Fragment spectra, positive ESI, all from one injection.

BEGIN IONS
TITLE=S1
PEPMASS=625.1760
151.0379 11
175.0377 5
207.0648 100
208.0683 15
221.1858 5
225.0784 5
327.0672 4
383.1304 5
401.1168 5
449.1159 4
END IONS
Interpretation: Tentative composition C28H33O16+. Retention time: 457 s.
Peaks:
  m/z 151.0379 C8H7O3+
  m/z 175.0377 C10H7O3+
  m/z 207.0648 C11H11O4+

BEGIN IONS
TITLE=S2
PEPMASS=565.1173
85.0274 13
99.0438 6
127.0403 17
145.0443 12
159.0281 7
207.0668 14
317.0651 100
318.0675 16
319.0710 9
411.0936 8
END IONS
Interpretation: Tentatively COc1c(-c2ccc(O)c(O)c2)oc2cc(OC3OC(COC(=O)CC(=O)O)C(O)C(O)C3O)cc(O)c2c1=O or a related isomer (C25H24O15, [M+H]+). Retention time: 425 s.
Peaks:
  m/z 85.0274 C4H5O2+
  m/z 99.0438 C5H7O2+
  m/z 127.0403 C6H7O3+
  m/z 159.0281 C6H7O5+
  m/z 207.0668 C11H11O4+
  m/z 317.0651 C16H13O7+
  m/z 411.0936 C18H19O11+

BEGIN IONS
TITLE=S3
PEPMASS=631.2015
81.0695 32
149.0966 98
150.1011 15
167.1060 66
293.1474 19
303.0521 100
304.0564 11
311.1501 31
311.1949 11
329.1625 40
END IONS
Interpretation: Tentatively Cypellogin A, CC(C)(O)C1CC=C(C(=O)OCC2OC(Oc3c(-c4ccc(O)c(O)c4)oc4cc(O)cc(O)c4c3=O)C(O)C(O)C2O)CC1 or a related isomer (C31H34O14, [M+H]+). Retention time: 475 s.
Peaks:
  m/z 81.0695 C6H9+
  m/z 149.0966 C10H13O+
  m/z 167.1060 C10H15O2+
  m/z 311.1501 C16H23O6+
  m/z 329.1625 C16H25O7+
Possible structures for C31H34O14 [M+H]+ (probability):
  Cypellogin A, CC(C)(O)C1CC=C(C(=O)OCC2OC(Oc3c(-c4ccc(O)c(O)c4)oc4cc(O)cc(O)c4c3=O)C(O)C(O)C2O)CC1, p=0.27
  CC(C)(O)C1CC=C(C(=O)OCC2OC(Oc3ccc(-c4oc5cc(O)cc(O)c5c(=O)c4O)cc3O)C(O)C(O)C2O)CC1, p=0.10
  not listed, p=0.63

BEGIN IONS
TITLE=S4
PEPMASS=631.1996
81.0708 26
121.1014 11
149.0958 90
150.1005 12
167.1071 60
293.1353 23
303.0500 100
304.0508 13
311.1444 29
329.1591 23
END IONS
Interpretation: Tentatively Cypellogin A, CC(C)(O)C1CC=C(C(=O)OCC2OC(Oc3c(-c4ccc(O)c(O)c4)oc4cc(O)cc(O)c4c3=O)C(O)C(O)C2O)CC1 or a related isomer (C31H34O14, [M+H]+). Likely class: Flavonoids. This scan alone may not settle the call. Retention time: 472 s.
Peaks:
  m/z 81.0708 C6H9+
  m/z 121.1014 C9H13+
  m/z 149.0958 C10H13O+
  m/z 167.1071 C10H15O2+
  m/z 303.0500 C15H11O7+
  m/z 311.1444 C23H19O+
  m/z 329.1591 C16H25O7+
Possible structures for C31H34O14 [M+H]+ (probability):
  Cypellogin A, CC(C)(O)C1CC=C(C(=O)OCC2OC(Oc3c(-c4ccc(O)c(O)c4)oc4cc(O)cc(O)c4c3=O)C(O)C(O)C2O)CC1, p=0.22
  CC(C)(O)C1CC=C(C(=O)OCC2OC(Oc3ccc(-c4oc5cc(O)cc(O)c5c(=O)c4O)cc3O)C(O)C(O)C2O)CC1, p=0.08
  not listed, p=0.70

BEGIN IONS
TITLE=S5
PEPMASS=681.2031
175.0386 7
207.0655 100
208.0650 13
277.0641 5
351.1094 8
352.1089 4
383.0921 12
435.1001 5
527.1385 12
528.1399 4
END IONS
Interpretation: Tentative composition C31H37O17+. Retention time: 492 s.
Peaks:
  m/z 175.0386 C10H7O3+
  m/z 207.0655 C11H11O4+
  m/z 435.1001 C13H23O16+
  m/z 527.1385 C23H27O14+

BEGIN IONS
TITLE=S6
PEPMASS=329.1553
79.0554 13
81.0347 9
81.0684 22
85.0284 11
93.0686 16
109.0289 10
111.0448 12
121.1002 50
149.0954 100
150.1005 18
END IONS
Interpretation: Tentative composition C16H25O7+. This scan alone may not settle the call. Retention time: 496 s.
Peaks:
  m/z 79.0554 C6H7+
  m/z 81.0347 C5H5O+
  m/z 81.0684 C6H9+
  m/z 85.0284 C4H5O2+
  m/z 93.0686 C7H9+
  m/z 109.0289 C6H5O2+
  m/z 111.0448 C6H7O2+
  m/z 121.1002 C9H13+
  m/z 149.0954 C10H13O+
Possible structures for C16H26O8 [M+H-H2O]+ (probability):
  Eucalmaidin a, CC(C)(O)C1CC=C(C(=O)OCC2OC(O)C(O)C(O)C2O)CC1, p=0.12
  CC(C)(O)C1CC=C(C(=O)OCC(O)C(O)C(O)C(O)C=O)CC1, p=0.11
  not listed, p=0.77

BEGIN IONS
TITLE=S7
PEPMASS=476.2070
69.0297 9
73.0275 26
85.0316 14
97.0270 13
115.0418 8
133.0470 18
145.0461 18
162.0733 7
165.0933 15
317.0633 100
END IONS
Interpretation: The ion is C21H34NO11+. This scan alone may not settle the call. Some main peaks are unassigned, so the spectrum may be mixed. Retention time: 391 s.

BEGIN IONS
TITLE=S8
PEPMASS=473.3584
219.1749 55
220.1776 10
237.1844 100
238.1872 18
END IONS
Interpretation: The ion is C30H49O4+. This scan alone may not settle the call. Retention time: 547 s.
Peaks:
  m/z 219.1749 C15H23O+
  m/z 237.1844 C15H25O2+

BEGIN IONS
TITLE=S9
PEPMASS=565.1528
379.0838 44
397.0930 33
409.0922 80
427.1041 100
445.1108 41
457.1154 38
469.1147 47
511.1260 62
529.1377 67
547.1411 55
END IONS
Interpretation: Likely formula C26H28O14 ([M+H]+, ion C26H29O14+). This scan alone may not settle the call. Retention time: 304 s.
Peaks:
  m/z 379.0838 C14H19O12+
  m/z 445.1108 C22H21O10+
  m/z 457.1154 C23H21O10+
  m/z 469.1147 C24H21O10+
  m/z 511.1260 C26H23O11+
  m/z 529.1377 C26H25O12+
  m/z 547.1411 C26H27O13+

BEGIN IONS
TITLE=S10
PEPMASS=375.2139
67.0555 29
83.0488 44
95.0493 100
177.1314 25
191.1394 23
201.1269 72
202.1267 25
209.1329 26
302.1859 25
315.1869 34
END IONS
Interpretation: Likely Forskolin, C=CC1(C)CC(=O)C2(O)C(C)(O1)C(OC(C)=O)C(O)C1C(C)(C)CCC(O)C12C or a close isomer (C22H34O7, [M+H-2H2O]+). Retention time: 792 s.
Peaks:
  m/z 67.0555 C5H7+
  m/z 83.0488 C5H7O+
  m/z 95.0493 C6H7O+
  m/z 201.1269 C14H17O+
  m/z 209.1329 C16H17+
Possible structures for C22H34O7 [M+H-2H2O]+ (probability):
  Forskolin, C=CC1(C)CC(=O)C2(O)C(C)(O1)C(OC(C)=O)C(O)C1C(C)(C)CCC(O)C12C, p=0.26
  Isoforskolin, C=CC1(C)CC(=O)C2(O)C(C)(O1)C(O)C(OC(C)=O)C1C(C)(C)CCC(O)C12C, p=0.09
  C=CC1(C)CC(=O)C2(O)C3(C)CCC(O)C(C)(C)C3C(O)C(OC(C)=O)C2(C)O1 (in silico), p=0.03
  not listed, p=0.62

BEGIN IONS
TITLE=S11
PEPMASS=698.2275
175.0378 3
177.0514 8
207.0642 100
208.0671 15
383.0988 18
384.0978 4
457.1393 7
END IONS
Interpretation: Tentative composition C31H40NO17+. This ion alone may not settle the call. Retention time: 493 s.
Peaks:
  m/z 207.0642 C11H11O4+
  m/z 457.1393 C13H29O17+

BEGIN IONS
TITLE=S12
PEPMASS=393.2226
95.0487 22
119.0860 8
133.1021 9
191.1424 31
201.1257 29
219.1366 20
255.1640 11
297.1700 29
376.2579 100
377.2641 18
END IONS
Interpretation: Tentative composition C22H33O6+. This ion alone may not settle the call. Retention time: 794 s.
Peaks:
  m/z 95.0487 C6H7O+
  m/z 119.0860 C9H11+
  m/z 133.1021 C10H13+
  m/z 191.1424 C13H19O+
  m/z 201.1257 C14H17O+
  m/z 219.1366 C14H19O2+
  m/z 297.1700 C16H25O5+

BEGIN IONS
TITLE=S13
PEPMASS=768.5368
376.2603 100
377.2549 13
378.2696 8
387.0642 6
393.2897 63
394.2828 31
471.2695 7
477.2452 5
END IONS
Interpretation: Tentative composition C42H70N7O6+. This ion alone may not settle the call. Retention time: 770 s.
Peaks:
  m/z 378.2696 C16H36N5O5+
  m/z 477.2452 C22H33N6O6+

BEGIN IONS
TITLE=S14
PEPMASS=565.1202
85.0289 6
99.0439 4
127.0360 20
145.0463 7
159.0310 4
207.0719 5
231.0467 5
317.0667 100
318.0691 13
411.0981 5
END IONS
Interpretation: Likely Isorhamnetin 3-(6''-malonylglucoside), COc1cc(-c2oc3cc(O)cc(O)c3c(=O)c2OC2OC(COC(=O)CC(=O)O)C(O)C(O)C2O)ccc1O or a close isomer (C25H24O15, [M+H]+). Likely class: Flavonoids. Retention time: 430 s.
Peaks:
  m/z 85.0289 C4H5O2+
  m/z 317.0667 C16H13O7+
Possible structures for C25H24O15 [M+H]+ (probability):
  Isorhamnetin 3-(6''-malonylglucoside), COc1cc(-c2oc3cc(O)cc(O)c3c(=O)c2OC2OC(COC(=O)CC(=O)O)C(O)C(O)C2O)ccc1O, p=0.47
  not listed, p=0.53

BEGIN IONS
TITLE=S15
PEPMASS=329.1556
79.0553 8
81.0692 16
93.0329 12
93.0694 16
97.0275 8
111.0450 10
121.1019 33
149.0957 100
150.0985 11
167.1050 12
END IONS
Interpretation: Tentative composition C16H25O7+. This scan alone may not settle the call. Retention time: 497 s.
Peaks:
  m/z 79.0553 C6H7+
  m/z 81.0692 C6H9+
  m/z 93.0329 C6H5O+
  m/z 93.0694 C7H9+
  m/z 97.0275 C5H5O2+
  m/z 111.0450 C6H7O2+
  m/z 121.1019 C9H13+
  m/z 149.0957 C10H13O+
  m/z 167.1050 C10H15O2+
Possible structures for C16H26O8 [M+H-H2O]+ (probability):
  Eucalmaidin a, CC(C)(O)C1CC=C(C(=O)OCC2OC(O)C(O)C(O)C2O)CC1, p=0.12
  CC(C)(O)C1CC=C(C(=O)OCC(O)C(O)C(O)C(O)C=O)CC1, p=0.11
  not listed, p=0.77

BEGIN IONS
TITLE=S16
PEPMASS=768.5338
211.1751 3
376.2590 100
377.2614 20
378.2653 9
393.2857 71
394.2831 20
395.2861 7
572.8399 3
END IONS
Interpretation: Tentative composition C42H70N7O6+. This ion alone may not settle the call. Retention time: 773 s.

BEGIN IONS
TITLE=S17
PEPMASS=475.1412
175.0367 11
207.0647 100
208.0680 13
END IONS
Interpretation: The ion is C20H27O13+. This scan alone may not settle the call. Retention time: 305 s.
Peaks:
  m/z 207.0647 C11H11O4+

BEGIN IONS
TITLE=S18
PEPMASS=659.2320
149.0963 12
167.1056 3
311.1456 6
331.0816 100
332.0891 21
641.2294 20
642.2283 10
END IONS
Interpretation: Likely formula C33H38O14 ([M+H]+, ion C33H39O14+). Retention time: 550 s.
Peaks:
  m/z 149.0963 C10H13O+
  m/z 331.0816 C17H15O7+
  m/z 641.2294 C33H37O13+

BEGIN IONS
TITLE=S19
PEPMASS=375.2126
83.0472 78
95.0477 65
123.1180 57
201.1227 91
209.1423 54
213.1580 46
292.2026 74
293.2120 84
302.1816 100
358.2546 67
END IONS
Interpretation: Tentative composition C22H31O5+. This scan alone may not settle the call. Some main peaks are unassigned, so the spectrum may be mixed. Retention time: 791 s.

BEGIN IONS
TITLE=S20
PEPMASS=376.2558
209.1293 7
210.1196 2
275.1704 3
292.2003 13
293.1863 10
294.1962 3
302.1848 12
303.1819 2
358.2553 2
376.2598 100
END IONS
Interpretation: Tentative composition C21H34N3O3+. Retention time: 769 s.
Peaks:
  m/z 209.1293 C11H17N2O2+
  m/z 292.2003 C16H26N3O2+
  m/z 294.1962 C19H24N3+
  m/z 302.1848 C17H24N3O2+
  m/z 376.2598 C21H34N3O3+ (precursor)
Possible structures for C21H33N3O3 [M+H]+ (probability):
  CC(C)(C)C(=O)Nc1cc(NC(=O)C(C)(C)C)cc(NC(=O)C(C)(C)C)c1, p=0.43
  CC(C)CC(=O)Nc1cc(NC(=O)C(C)(C)C)cc(NC(=O)C(C)(C)C)c1, p=0.04
  not listed, p=0.53

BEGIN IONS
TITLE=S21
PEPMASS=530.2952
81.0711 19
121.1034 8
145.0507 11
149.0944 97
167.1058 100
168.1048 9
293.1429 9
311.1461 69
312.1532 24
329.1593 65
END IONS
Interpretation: Tentatively Cuniloside, CC(C)(O)C1CC=C(C(=O)OCC2OC(OC(=O)C3=CCC(C(C)(C)O)CC3)C(O)C(O)C2O)CC1 or a related isomer (C26H40O10, [M+NH4]+). Likely class: Saccharolipids. Retention time: 496 s.
Peaks:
  m/z 81.0711 C6H9+
  m/z 145.0507 C6H9O4+
  m/z 149.0944 C10H13O+
  m/z 167.1058 C10H15O2+
  m/z 311.1461 C16H23O6+
  m/z 329.1593 C16H25O7+
Possible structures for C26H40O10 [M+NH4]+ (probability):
  Cuniloside, CC(C)(O)C1CC=C(C(=O)OCC2OC(OC(=O)C3=CCC(C(C)(C)O)CC3)C(O)C(O)C2O)CC1, p=0.33
  C=CC(C)(O)CCC=C(C)C(=O)OC1OC(COC(=O)C2=CCC(C(C)(C)O)CC2)C(O)C(O)C1O, p=0.05
  not listed, p=0.62

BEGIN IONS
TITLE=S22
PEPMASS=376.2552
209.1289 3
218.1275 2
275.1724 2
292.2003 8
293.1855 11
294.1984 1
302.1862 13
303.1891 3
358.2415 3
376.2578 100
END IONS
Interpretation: Likely CC(C)(C)C(=O)Nc1cc(NC(=O)C(C)(C)C)cc(NC(=O)C(C)(C)C)c1 (C21H33N3O3, [M+H]+). Retention time: 771 s.
Peaks:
  m/z 209.1289 C11H17N2O2+
  m/z 218.1275 C12H16N3O+
  m/z 275.1724 C16H23N2O2+
  m/z 292.2003 C16H26N3O2+
  m/z 293.1855 C16H25N2O3+
  m/z 294.1984 C19H24N3+
  m/z 302.1862 C17H24N3O2+
  m/z 376.2578 C21H34N3O3+ (precursor)
Possible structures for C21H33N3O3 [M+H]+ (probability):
  CC(C)(C)C(=O)Nc1cc(NC(=O)C(C)(C)C)cc(NC(=O)C(C)(C)C)c1, p=0.75
  not listed, p=0.25

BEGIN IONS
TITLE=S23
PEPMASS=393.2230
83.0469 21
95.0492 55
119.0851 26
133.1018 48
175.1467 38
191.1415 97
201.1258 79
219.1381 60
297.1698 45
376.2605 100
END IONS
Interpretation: Tentative composition C22H33O6+. This ion alone may not settle the call. Retention time: 795 s.
Peaks:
  m/z 95.0492 C6H7O+
  m/z 119.0851 C9H11+
  m/z 133.1018 C10H13+
  m/z 175.1467 C13H19+
  m/z 191.1415 C13H19O+
  m/z 201.1258 C14H17O+
  m/z 219.1381 C14H19O2+
  m/z 297.1698 C16H25O5+

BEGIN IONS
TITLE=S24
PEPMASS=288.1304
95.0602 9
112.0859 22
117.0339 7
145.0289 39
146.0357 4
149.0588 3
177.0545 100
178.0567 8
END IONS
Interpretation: Tentative composition C15H18N3O3+. This scan alone may not settle the call. Retention time: 100 s.
Peaks:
  m/z 95.0602 C5H7N2+
  m/z 112.0859 C5H10N3+
  m/z 117.0339 C8H5O+
  m/z 145.0289 C9H5O2+
  m/z 177.0545 C10H9O3+

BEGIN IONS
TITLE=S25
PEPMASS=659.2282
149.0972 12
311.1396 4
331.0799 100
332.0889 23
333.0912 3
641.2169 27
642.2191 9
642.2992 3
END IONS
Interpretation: Likely formula C33H38O14 ([M+H]+, ion C33H39O14+). Retention time: 551 s.
Peaks:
  m/z 149.0972 C10H13O+
  m/z 331.0799 C17H15O7+
  m/z 641.2169 C33H37O13+

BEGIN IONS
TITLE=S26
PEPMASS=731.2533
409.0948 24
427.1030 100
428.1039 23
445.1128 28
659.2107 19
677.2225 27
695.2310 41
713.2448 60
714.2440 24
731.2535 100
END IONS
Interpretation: Tentative composition C36H43O16+. Retention time: 484 s.
Peaks:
  m/z 445.1128 C22H21O10+
  m/z 659.2107 C36H35O12+
  m/z 677.2225 C36H37O13+
  m/z 695.2310 C36H39O14+
  m/z 713.2448 C36H41O15+
  m/z 731.2535 C36H43O16+ (precursor)

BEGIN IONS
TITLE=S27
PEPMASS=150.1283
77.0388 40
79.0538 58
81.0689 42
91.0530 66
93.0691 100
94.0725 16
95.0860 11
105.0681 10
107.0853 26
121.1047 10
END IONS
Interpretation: The ion is C10H16N+. This scan alone may not settle the call. Retention time: 664 s.
Peaks:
  m/z 77.0388 C6H5+
  m/z 79.0538 C6H7+
  m/z 81.0689 C6H9+
  m/z 91.0530 C7H7+
  m/z 93.0691 C7H9+
  m/z 95.0860 C7H11+
  m/z 105.0681 C8H9+
  m/z 107.0853 C8H11+

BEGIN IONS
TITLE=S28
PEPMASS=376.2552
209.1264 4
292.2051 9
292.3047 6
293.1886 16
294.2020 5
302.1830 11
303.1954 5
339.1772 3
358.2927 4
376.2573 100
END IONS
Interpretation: Tentative composition C21H34N3O3+. This scan alone may not settle the call. Retention time: 768 s.

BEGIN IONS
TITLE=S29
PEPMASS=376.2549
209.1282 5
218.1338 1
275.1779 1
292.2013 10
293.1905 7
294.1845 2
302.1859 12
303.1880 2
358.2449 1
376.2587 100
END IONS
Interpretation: Likely CC(C)(C)C(=O)Nc1cc(NC(=O)C(C)(C)C)cc(NC(=O)C(C)(C)C)c1 (C21H33N3O3, [M+H]+). Retention time: 772 s.
Peaks:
  m/z 209.1282 C11H17N2O2+
  m/z 275.1779 C16H23N2O2+
  m/z 292.2013 C16H26N3O2+
  m/z 294.1845 C20H24NO+
  m/z 302.1859 C17H24N3O2+
  m/z 358.2449 C21H32N3O2+
  m/z 376.2587 C21H34N3O3+ (precursor)
Possible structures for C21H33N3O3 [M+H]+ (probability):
  CC(C)(C)C(=O)Nc1cc(NC(=O)C(C)(C)C)cc(NC(=O)C(C)(C)C)c1, p=0.75
  not listed, p=0.25

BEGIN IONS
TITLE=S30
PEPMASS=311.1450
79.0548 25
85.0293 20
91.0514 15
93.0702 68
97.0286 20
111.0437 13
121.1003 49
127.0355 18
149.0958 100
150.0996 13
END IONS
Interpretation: The ion is C16H23O6+. This scan alone may not settle the call. Retention time: 496 s.
Peaks:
  m/z 79.0548 C6H7+
  m/z 85.0293 C4H5O2+
  m/z 93.0702 C7H9+
  m/z 97.0286 C5H5O2+
  m/z 111.0437 C6H7O2+
  m/z 121.1003 C9H13+
  m/z 149.0958 C10H13O+
Possible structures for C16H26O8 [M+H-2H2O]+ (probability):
  CC(C)(O)C1CC=C(C(=O)OCC(O)C(O)C(O)C(O)C=O)CC1, p=0.08
  Eucalmaidin a, CC(C)(O)C1CC=C(C(=O)OCC2OC(O)C(O)C(O)C2O)CC1, p=0.05
  not listed, p=0.87

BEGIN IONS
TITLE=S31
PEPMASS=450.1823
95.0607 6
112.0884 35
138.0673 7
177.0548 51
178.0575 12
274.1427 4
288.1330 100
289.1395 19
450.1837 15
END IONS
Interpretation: Likely formula C21H27N3O8 ([M+H]+, ion C21H28N3O8+). This scan alone may not settle the call. Retention time: 79 s.
Peaks:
  m/z 95.0607 C5H7N2+
  m/z 177.0548 C10H9O3+
  m/z 288.1330 C15H18N3O3+
  m/z 289.1395 C12H21N2O6+
  m/z 450.1837 C21H28N3O8+ (precursor)
Possible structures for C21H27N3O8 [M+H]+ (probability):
  COc1cc(C=CC(=O)NCCc2cncn2C2OC(CO)C(O)C(O)C2O)ccc1O (in silico), p=0.12
  COc1cc(C=CC(=O)NCCc2cn(C3OC(CO)C(O)C(O)C3O)cn2)ccc1O (in silico), p=0.03
  COc1cc(C=CC(=O)NCCc2c[nH]cn2)ccc1OC1OC(CO)C(O)C(O)C1O (in silico), p=0.03
  not listed, p=0.82

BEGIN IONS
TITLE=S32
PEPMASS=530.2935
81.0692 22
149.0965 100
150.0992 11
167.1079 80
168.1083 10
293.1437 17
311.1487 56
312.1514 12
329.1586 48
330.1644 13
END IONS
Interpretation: Tentatively Cuniloside, CC(C)(O)C1CC=C(C(=O)OCC2OC(OC(=O)C3=CCC(C(C)(C)O)CC3)C(O)C(O)C2O)CC1 or a related isomer (C26H40O10, [M+NH4]+). Retention time: 497 s.
Peaks:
  m/z 81.0692 C6H9+
  m/z 149.0965 C10H13O+
  m/z 167.1079 C10H15O2+
  m/z 311.1487 C16H23O6+
  m/z 329.1586 C16H25O7+
Possible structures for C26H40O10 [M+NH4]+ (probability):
  Cuniloside, CC(C)(O)C1CC=C(C(=O)OCC2OC(OC(=O)C3=CCC(C(C)(C)O)CC3)C(O)C(O)C2O)CC1, p=0.33
  C=CC(C)(O)CCC=C(C)C(=O)OC1OC(COC(=O)C2=CCC(C(C)(C)O)CC2)C(O)C(O)C1O, p=0.05
  not listed, p=0.62

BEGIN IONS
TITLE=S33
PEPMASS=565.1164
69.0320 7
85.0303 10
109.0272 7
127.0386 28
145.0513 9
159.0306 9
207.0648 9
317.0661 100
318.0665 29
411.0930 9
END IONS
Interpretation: Tentatively COc1c(-c2ccc(O)c(O)c2)oc2cc(OC3OC(COC(=O)CC(=O)O)C(O)C(O)C3O)cc(O)c2c1=O or a related isomer (C25H24O15, [M+H]+). This scan alone may not settle the call. Retention time: 428 s.
Peaks:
  m/z 69.0320 C4H5O+
  m/z 109.0272 C6H5O2+
  m/z 127.0386 C6H7O3+
  m/z 145.0513 C6H9O4+
  m/z 207.0648 C11H11O4+
  m/z 317.0661 C16H13O7+
  m/z 411.0930 C18H19O11+

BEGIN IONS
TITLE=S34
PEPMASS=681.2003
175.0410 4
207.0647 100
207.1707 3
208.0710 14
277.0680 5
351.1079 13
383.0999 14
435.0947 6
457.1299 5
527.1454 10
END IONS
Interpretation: Tentative composition C31H37O17+. Retention time: 491 s.
Peaks:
  m/z 207.0647 C11H11O4+
  m/z 277.0680 C14H13O6+
  m/z 351.1079 C17H19O8+
  m/z 457.1299 C20H25O12+

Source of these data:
Organism or sample type: Eremophila weldii
Instrument: micrOTOF-Q II
Study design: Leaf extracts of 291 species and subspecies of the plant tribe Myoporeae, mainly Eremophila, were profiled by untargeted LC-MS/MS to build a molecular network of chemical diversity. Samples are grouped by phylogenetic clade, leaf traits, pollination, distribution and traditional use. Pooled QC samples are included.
Sample: material: leaf extract; setting: eremean; phylogenetic clade: h10
Dataset: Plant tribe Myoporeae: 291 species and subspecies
